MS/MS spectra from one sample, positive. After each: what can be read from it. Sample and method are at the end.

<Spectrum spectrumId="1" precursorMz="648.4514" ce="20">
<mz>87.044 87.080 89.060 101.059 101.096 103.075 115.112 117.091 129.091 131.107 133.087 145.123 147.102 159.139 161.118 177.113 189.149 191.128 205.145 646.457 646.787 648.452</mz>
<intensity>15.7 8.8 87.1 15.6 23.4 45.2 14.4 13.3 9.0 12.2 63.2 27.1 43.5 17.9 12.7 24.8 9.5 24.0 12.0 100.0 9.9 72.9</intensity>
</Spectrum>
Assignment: By mass alone: 89.060 C4H9O2+, 87.044 C4H7O2+. Commonly read as 89.060 (polyethylene glycol unit), though other structures fit. Eluted at 2.0 min.

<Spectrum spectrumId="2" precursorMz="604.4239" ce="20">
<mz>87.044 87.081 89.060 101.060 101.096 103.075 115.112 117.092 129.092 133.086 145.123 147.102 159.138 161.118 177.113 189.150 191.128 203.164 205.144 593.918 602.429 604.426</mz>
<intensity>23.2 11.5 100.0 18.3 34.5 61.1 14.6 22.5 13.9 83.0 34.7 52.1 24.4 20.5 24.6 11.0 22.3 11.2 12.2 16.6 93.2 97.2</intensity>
<assignment>"C4H7O2+" "C5H11O+" "C4H9O2+" "C5H9O2+" "C6H13O+" "C5H11O2+" "C7H15O+" "C6H13O2+" "C7H13O2+" "C6H13O3+" "C8H17O2+" "C7H15O3+" "C9H19O2+" "C8H17O3+" "C8H17O4+" "C10H21O3+" "C9H19O4+" "C11H23O3+" "C10H21O4+" "" "" "C28H62NO12+ precursor"</assignment>
</Spectrum>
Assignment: C28H62NO12+; most likely C28H58O12 as [M+NH4]+. No structure assigned. Likely class: Organooxygen compounds. This scan alone may not settle the call. (p = 0.88). Eluted at 2.0 min.

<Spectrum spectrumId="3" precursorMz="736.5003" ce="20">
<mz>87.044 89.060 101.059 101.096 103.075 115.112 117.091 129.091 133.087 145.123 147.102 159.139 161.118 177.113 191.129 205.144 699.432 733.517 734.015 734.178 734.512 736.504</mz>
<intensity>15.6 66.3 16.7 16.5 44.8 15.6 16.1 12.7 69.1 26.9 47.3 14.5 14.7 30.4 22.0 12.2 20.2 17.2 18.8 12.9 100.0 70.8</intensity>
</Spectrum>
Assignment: By mass alone: 89.060 C4H9O2+, 87.044 C4H7O2+. Commonly read as 89.060 (polyethylene glycol unit), though other structures fit. The spectrum may be mixed. Eluted at 2.1 min.

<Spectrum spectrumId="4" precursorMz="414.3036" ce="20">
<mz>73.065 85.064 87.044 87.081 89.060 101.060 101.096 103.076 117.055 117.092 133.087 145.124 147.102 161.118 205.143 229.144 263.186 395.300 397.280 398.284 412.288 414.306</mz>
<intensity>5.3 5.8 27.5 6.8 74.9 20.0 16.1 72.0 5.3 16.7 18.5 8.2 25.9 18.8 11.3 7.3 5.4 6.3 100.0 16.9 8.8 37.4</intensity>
<assignment>"C4H9O+" "C5H9O+" "C4H7O2+" "C5H11O+" "C4H9O2+" "C5H9O2+" "C6H13O+" "C5H11O2+" "C5H9O3+" "C6H13O2+" "C6H13O3+" "C8H17O2+" "C7H15O3+" "C8H17O3+" "C10H21O4+" "" "" "" "C19H41O8+" "" "" "C19H44NO8+ precursor"</assignment>
</Spectrum>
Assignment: C19H44NO8+; most likely C19H40O8 as [M+NH4]+. No structure assigned. (p = 0.84). Eluted at 2.1 min.

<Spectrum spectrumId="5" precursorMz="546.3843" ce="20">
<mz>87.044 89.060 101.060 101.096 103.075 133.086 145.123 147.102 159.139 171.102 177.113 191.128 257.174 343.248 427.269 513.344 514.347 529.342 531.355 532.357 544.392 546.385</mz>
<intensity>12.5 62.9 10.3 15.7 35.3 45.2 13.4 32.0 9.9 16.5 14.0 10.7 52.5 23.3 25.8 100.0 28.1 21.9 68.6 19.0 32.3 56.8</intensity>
<assignment>"C4H7O2+" "C4H9O2+" "C5H9O2+" "C6H13O+" "C5H11O2+" "C6H13O3+" "C8H17O2+" "C7H15O3+" "C9H19O2+" "C9H15O3+" "C8H17O4+" "C9H19O4+" "C14H25O4+" "" "" "" "" "" "" "" "" "C25H56NO11+ precursor"</assignment>
</Spectrum>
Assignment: C25H56NO11+; most likely C25H52O11 as [M+NH4]+. No structure assigned. Likely class: Organooxygen compounds. This scan alone may not settle the call. (p = 0.86). Eluted at 2.1 min.

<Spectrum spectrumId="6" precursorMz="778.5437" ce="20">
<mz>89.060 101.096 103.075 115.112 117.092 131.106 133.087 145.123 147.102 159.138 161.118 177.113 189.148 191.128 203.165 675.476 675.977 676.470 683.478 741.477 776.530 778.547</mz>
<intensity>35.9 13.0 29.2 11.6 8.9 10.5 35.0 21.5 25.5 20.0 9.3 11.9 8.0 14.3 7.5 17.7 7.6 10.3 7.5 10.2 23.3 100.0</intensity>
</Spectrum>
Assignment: By mass alone: 89.060 C4H9O2+. Commonly read as 89.060 (polyethylene glycol unit), though other structures fit. The spectrum may be mixed. Eluted at 2.0 min.

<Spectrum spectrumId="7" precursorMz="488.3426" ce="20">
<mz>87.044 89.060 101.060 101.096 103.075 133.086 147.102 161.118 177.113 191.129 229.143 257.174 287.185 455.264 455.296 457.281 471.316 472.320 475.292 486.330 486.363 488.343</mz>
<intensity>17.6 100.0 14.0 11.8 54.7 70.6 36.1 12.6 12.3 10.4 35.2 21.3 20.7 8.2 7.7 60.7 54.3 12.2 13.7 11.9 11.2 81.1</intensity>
<assignment>"C4H7O2+" "C4H9O2+" "C5H9O2+" "C6H13O+" "C5H11O2+" "C6H13O3+" "C7H15O3+" "C8H17O3+" "C8H17O4+" "C9H19O4+" "C12H21O4+" "C14H25O4+" "" "" "" "" "C22H47O10+" "" "" "" "" "C22H50NO10+ precursor"</assignment>
</Spectrum>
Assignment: Ion formula probably C22H50NO10+. Likely class: Organooxygen compounds. (p = 0.69). Eluted at 2.1 min.
Ranked candidates for C22H46O10 [M+NH4]+: CCCOCCOCCOCCOCCOCCOCCOCCOCCOCCOC 26%; CCCCOCCOCCOCCOCCOCCOCCOCCOCCOCCO 10%; COCCOCCOCCOCCOCCOCCOCCOCCOCCOC(C)C 8%; something else 56%

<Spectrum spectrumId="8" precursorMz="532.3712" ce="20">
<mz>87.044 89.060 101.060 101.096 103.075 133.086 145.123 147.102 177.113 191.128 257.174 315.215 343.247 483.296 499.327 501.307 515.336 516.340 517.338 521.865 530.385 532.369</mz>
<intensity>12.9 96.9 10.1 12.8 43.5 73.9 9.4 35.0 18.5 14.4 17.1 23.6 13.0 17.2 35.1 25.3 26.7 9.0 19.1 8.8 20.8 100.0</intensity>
<assignment>"C4H7O2+" "C4H9O2+" "C5H9O2+" "C6H13O+" "C5H11O2+" "C6H13O3+" "C8H17O2+" "C7H15O3+" "C8H17O4+" "C9H19O4+" "C14H25O4+" "" "" "" "" "" "" "" "" "" "" "C24H54NO11+ precursor"</assignment>
</Spectrum>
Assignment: C24H54NO11+; most likely C24H50O11 as [M+NH4]+. No structure assigned. This scan alone may not settle the call. (p = 0.90). Eluted at 2.2 min.
Ranked candidates for C24H50O11 [M+NH4]+: COCCOCCOCCOCCOCCOCCOCCOCCOCCOCCOC(C)C 10%; something else 90%

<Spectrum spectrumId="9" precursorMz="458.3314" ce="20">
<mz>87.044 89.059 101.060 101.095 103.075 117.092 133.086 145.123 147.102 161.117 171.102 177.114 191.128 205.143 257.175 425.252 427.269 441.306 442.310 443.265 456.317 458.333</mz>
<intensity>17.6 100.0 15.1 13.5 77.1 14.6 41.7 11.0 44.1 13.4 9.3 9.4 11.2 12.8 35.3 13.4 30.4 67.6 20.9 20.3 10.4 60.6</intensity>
<assignment>"C4H7O2+" "C4H9O2+" "C5H9O2+" "C6H13O+" "C5H11O2+" "C6H13O2+" "C6H13O3+" "C8H17O2+" "C7H15O3+" "C8H17O3+" "C9H15O3+" "C8H17O4+" "C9H19O4+" "C10H21O4+" "" "" "" "C21H45O9+" "" "" "" "C21H48NO9+ precursor"</assignment>
</Spectrum>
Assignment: Ion formula probably C21H48NO9+. Likely class: Organooxygen compounds. (p = 0.69). Eluted at 2.1 min.
Ranked candidates for C21H44O9 [M+NH4]+: CCCCOCCOCCOCCOCCOCCOCCOCCOCCOC 18%; something else 82%

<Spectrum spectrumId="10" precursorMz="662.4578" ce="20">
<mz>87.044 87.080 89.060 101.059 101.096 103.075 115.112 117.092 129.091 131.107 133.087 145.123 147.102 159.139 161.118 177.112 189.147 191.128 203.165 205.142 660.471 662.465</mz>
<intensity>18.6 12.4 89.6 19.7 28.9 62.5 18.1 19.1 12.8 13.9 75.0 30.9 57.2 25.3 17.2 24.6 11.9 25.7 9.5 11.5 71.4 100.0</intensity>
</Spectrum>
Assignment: By mass alone: 89.060 C4H9O2+, 87.044 C4H7O2+. Commonly read as 89.060 (polyethylene glycol unit), though other structures fit. The spectrum may be mixed. Eluted at 2.0 min.

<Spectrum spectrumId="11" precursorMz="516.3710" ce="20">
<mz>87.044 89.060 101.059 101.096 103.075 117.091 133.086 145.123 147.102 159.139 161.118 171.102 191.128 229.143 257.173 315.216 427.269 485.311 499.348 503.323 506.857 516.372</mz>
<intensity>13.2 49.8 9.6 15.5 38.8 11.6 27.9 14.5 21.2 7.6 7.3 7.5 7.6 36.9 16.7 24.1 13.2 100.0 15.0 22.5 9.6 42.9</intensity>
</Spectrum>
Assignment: Precursor loses NH3 to 499.348. By mass alone: 89.060 C4H9O2+, 87.044 C4H7O2+. Commonly read as 89.060 (polyethylene glycol unit), though other structures fit. Eluted at 2.1 min.

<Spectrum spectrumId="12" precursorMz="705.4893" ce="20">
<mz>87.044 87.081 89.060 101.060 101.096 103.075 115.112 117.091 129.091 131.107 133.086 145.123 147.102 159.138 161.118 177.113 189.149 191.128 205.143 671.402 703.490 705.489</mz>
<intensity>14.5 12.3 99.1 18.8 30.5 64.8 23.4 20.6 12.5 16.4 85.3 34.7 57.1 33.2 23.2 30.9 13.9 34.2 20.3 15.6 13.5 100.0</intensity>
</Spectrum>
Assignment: By mass alone: 89.060 C4H9O2+, 87.044 C4H7O2+. Commonly read as 89.060 (polyethylene glycol unit), though other structures fit. Ranked ion formulas (unconfirmed): C41H69O9+ 0.09. The spectrum may be mixed. Eluted at 2.1 min.

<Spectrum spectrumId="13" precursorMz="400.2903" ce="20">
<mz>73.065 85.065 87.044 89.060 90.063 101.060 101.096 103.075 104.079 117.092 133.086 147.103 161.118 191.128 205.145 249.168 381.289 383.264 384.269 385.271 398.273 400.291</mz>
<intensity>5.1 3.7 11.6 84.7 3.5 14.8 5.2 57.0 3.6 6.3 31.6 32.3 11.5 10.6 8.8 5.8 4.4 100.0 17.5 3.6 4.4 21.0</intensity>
<assignment>"C4H9O+" "" "C4H7O2+" "C4H9O2+" "" "C5H9O2+" "C6H13O+" "C5H11O2+" "" "C6H13O2+" "C6H13O3+" "C7H15O3+" "C8H17O3+" "C9H19O4+" "C10H21O4+" "" "" "C18H39O8+" "" "" "" "C18H42NO8+ precursor"</assignment>
</Spectrum>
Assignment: C18H42NO8+; most likely C18H38O8 as [M+NH4]+. No structure assigned. Likely class: Organooxygen compounds. (p = 0.83). Eluted at 2.1 min.

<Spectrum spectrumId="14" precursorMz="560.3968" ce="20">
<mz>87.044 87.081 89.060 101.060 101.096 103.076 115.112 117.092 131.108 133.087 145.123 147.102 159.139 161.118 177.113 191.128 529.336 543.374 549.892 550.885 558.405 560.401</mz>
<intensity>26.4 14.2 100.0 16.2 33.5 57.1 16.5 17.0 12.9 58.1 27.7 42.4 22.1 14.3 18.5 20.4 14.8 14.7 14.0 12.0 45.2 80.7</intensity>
<assignment>"C4H7O2+" "C5H11O+" "C4H9O2+" "C5H9O2+" "C6H13O+" "C5H11O2+" "C7H15O+" "C6H13O2+" "C7H15O2+" "C6H13O3+" "C8H17O2+" "C7H15O3+" "C9H19O2+" "C8H17O3+" "C8H17O4+" "C9H19O4+" "" "C26H55O11+" "" "" "" "C26H58NO11+ precursor"</assignment>
</Spectrum>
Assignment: C26H58NO11+; most likely C26H54O11 as [M+NH4]+. No structure assigned. Likely class: Organooxygen compounds. This scan alone may not settle the call. (p = 0.92). Eluted at 2.0 min.

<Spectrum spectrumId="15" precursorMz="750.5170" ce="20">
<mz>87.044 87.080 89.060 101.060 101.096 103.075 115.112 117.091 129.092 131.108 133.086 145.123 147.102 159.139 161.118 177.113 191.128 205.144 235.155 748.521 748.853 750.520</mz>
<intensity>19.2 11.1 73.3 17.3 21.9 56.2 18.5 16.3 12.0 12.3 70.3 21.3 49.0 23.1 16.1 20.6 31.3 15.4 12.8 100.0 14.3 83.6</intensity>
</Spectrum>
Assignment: By mass alone: 89.060 C4H9O2+, 87.044 C4H7O2+. Commonly read as 89.060 (polyethylene glycol unit), though other structures fit. The spectrum may be mixed. Eluted at 2.1 min.

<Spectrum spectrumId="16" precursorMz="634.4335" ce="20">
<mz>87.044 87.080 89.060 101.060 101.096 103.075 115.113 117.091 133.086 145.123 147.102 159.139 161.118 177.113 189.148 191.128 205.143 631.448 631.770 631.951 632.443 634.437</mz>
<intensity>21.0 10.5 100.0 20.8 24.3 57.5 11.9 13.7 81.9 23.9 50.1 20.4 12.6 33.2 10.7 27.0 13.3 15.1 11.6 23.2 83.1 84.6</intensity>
<assignment>"C4H7O2+" "C5H11O+" "C4H9O2+" "C5H9O2+" "C6H13O+" "C5H11O2+" "C7H15O+" "C6H13O2+" "C6H13O3+" "C8H17O2+" "C7H15O3+" "C9H19O2+" "C8H17O3+" "C8H17O4+" "C10H21O3+" "C9H19O4+" "C10H21O4+" "" "" "" "" "C29H64NO13+ precursor"</assignment>
</Spectrum>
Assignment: C29H64NO13+; most likely C29H60O13 as [M+NH4]+. No structure assigned. Likely class: Organooxygen compounds. This scan alone may not settle the call. (p = 0.88). Eluted at 2.1 min.

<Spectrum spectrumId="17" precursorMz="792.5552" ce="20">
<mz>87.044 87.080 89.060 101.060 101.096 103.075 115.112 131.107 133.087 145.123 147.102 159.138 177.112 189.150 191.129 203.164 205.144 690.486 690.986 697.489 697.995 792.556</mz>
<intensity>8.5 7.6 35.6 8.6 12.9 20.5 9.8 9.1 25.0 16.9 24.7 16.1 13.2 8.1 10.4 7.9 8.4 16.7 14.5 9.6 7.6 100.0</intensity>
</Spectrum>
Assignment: By mass alone: 89.060 C4H9O2+, 87.044 C4H7O2+. Commonly read as 89.060 (polyethylene glycol unit), though other structures fit. The spectrum may be mixed. Eluted at 2.0 min.

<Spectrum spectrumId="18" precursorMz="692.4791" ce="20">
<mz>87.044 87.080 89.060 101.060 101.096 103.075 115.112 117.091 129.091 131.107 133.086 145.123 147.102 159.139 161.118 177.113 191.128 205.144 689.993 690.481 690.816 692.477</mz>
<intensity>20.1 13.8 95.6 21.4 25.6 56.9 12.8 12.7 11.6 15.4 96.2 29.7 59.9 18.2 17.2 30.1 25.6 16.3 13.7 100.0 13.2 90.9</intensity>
<assignment>"C4H7O2+" "C5H11O+" "C4H9O2+" "C5H9O2+" "C6H13O+" "C5H11O2+" "C7H15O+" "C6H13O2+" "C7H13O2+" "C7H15O2+" "C6H13O3+" "C8H17O2+" "C7H15O3+" "C9H19O2+" "C8H17O3+" "C8H17O4+" "C9H19O4+" "C10H21O4+" "" "" "" "C32H70NO14+ precursor"</assignment>
</Spectrum>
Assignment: C32H70NO14+; most likely C32H66O14 as [M+NH4]+. No structure assigned. Likely class: Organooxygen compounds. This scan alone may not settle the call. (p = 0.76). Eluted at 2.1 min.

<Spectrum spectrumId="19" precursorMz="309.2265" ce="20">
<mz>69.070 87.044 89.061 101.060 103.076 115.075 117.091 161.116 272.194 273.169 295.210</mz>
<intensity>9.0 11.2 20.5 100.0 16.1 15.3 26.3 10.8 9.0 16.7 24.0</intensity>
<assignment>"C5H9+" "C4H7O2+" "C4H9O2+" "C5H9O2+" "C5H11O2+" "C6H11O2+" "C6H13O2+" "C8H17O3+" "" "" "C14H31O6+"</assignment>
</Spectrum>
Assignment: Ion formula probably C15H33O6+. (p = 0.66). Eluted at 2.1 min.
Ranked candidates for C15H32O6 [M+H]+: 1,2,3-Tris((1-ethoxy)ethoxy)propane, CCOC(C)OCC(COC(C)OCC)OC(C)OCC 7%; CCCOCCOCCOCCOCCOCCOCC 5%; CCOCCOCCOCCCOCCOCCOCC (in silico) 3%; something else 85%

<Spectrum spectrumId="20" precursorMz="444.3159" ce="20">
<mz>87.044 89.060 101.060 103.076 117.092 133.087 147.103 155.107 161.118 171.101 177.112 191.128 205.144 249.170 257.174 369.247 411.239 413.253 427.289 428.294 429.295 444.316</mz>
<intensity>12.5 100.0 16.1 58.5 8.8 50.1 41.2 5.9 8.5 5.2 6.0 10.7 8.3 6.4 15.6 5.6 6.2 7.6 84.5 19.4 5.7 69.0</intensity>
<assignment>"C4H7O2+" "C4H9O2+" "C5H9O2+" "C5H11O2+" "C6H13O2+" "C6H13O3+" "C7H15O3+" "C9H15O2+" "C8H17O3+" "C9H15O3+" "C8H17O4+" "C9H19O4+" "C10H21O4+" "" "" "C17H37O8+" "" "" "C20H43O9+" "" "" "C20H46NO9+ precursor"</assignment>
</Spectrum>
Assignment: C20H46NO9+; most likely C20H42O9 as [M+NH4]+. No structure assigned. Likely class: Organooxygen compounds. (p = 0.89). Eluted at 2.2 min.

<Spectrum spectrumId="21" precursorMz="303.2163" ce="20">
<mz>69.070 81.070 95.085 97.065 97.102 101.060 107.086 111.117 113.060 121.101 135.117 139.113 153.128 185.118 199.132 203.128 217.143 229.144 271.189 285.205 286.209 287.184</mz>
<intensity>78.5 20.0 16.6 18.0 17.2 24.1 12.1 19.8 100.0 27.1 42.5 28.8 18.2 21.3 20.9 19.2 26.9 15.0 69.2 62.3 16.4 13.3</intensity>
<assignment>"C5H9+" "C6H9+" "C7H11+" "C6H9O+" "C7H13+" "C5H9O2+" "C8H11+" "C8H15+" "C6H9O2+" "C9H13+" "C10H15+" "C9H15O+" "C10H17O+" "C10H17O3+" "C11H19O3+" "C10H19O4+" "C11H21O4+" "C12H21O4+" "C15H27O4+" "C16H29O4+" "" "C15H27O5+"</assignment>
</Spectrum>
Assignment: C16H31O5+; most likely C16H30O5 as [M+H]+. No structure assigned. (p = 0.83). Eluted at 2.2 min.
Ranked candidates for C16H30O5 [M+H]+: CC(C)(CO)COC(=O)CCCCCCCCCC(=O)O (in silico) 19%; something else 81%

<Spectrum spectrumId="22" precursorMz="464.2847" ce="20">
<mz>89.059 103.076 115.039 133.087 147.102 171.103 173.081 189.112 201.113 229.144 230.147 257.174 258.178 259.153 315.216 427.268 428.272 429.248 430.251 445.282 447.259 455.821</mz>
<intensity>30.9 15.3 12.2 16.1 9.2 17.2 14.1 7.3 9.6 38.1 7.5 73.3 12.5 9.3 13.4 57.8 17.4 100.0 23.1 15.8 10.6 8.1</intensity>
<assignment>"C4H9O2+" "C5H11O2+" "C5H7O3+" "C6H13O3+" "C7H15O3+" "C9H15O3+" "C8H13O4+" "C9H17O4+" "C10H17O4+" "C12H21O4+" "" "C14H25O4+" "" "C13H23O5+" "C17H31O5+" "" "" "C22H37O8+" "" "" "C22H39O9+" ""</assignment>
</Spectrum>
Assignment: Ion formula probably C22H42NO9+. This spectrum alone may not be enough to confirm it. (p = 0.55). Eluted at 2.1 min.

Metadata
Species: Homo sapiens
Mass spectrometer: Bruker Impact II QqTOF
Run details: clinical group: compensated NAFLD-related cirrhosis; material: serum; method: HILIC; SeQuant ZIC-pHILIC Column; Bruker Impact II QqTOF; chromatography: HILIC; SeQuant ZIC-pHILIC Column
Project: Cirrhosis-related metabolomics study
Accession: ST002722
